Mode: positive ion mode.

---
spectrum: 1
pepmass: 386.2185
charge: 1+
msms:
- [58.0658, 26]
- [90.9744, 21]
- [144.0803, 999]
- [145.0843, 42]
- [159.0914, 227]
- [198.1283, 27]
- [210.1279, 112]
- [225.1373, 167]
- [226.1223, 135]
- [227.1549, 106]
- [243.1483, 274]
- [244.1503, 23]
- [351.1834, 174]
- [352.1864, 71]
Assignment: Neutral losses: H2O + NH3 to 351.1834. Small ions: 159.0914 C10H11N2+, 144.0803 C10H10N+. RT = 7.8 min

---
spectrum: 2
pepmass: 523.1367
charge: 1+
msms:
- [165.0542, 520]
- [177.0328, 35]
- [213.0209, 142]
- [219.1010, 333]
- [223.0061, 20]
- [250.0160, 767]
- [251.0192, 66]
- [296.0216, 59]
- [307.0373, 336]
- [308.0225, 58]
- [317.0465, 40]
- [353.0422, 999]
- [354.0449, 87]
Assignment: Candidate ion formulas, none certain: C23H27N2O10S+ (score 0.14, explains 100%). RT = 7.7 min

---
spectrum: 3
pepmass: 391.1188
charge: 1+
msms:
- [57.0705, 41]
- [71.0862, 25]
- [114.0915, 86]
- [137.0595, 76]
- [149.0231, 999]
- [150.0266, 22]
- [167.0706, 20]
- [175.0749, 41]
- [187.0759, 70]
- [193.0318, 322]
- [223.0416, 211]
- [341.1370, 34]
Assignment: Small ions: 114.0915 C6H12NO+. Candidate ion formulas, none certain: C20H23O6S+ (score 0.26, explains 83%). RT = 8.1 min

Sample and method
Organisms in the study include: Bacteria, Fungi
Instrument: Q Exactive Plus
Preparation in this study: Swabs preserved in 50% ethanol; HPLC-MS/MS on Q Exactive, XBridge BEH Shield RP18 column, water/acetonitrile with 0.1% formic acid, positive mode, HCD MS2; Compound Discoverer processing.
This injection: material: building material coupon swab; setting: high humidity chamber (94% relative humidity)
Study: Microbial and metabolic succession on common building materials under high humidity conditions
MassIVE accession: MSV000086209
